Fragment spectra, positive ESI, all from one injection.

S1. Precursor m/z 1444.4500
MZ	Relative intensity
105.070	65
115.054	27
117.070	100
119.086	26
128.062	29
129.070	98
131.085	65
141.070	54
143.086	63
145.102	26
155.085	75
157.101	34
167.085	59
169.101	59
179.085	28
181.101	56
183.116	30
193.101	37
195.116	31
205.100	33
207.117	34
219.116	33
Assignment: Fragments with one fitting formula: 169.101 C13H13+, 157.101 C12H13+, 155.085 C12H11+, 145.102 C11H13+, 143.086 C11H11+, 141.070 C11H9+, 131.085 C10H11+, 129.070 C10H9+, 119.086 C9H11+, 117.070 C9H9+, 115.054 C9H7+, 105.070 C8H9+. It comes off at 7.6 min.

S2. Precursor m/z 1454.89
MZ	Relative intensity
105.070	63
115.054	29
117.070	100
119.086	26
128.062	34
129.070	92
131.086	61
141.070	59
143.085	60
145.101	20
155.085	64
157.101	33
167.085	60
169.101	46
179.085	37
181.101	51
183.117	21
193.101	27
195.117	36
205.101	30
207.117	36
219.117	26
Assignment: Fragments with one fitting formula: 169.101 C13H13+, 157.101 C12H13+, 155.085 C12H11+, 145.101 C11H13+, 143.085 C11H11+, 141.070 C11H9+, 131.086 C10H11+, 129.070 C10H9+, 119.086 C9H11+, 117.070 C9H9+, 115.054 C9H7+, 105.070 C8H9+. It comes off at 7.7 min.

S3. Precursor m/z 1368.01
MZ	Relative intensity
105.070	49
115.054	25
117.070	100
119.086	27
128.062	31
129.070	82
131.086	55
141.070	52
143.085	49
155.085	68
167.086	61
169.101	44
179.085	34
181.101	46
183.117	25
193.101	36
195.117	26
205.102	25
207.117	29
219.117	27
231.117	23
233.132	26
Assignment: Fragments with one fitting formula: 169.101 C13H13+, 155.085 C12H11+, 143.085 C11H11+, 141.070 C11H9+, 131.086 C10H11+, 129.070 C10H9+, 119.086 C9H11+, 117.070 C9H9+, 115.054 C9H7+, 105.070 C8H9+. It comes off at 7.7 min.

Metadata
Organisms in the study include: Homo sapiens, Felis catus
Instrument: qExactive
Preparation in this study: Swabs extracted 2 h in 70% methanol, dried, redissolved in methanol; Vanquish UHPLC C18 Kinetex column, water/acetonitrile with 0.1% formic acid gradient, QExactive positive mode data-dependent MS/MS.
Run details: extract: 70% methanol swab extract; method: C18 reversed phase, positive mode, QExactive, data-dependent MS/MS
Project: Fermentation Festival Samples GNPS
MassIVE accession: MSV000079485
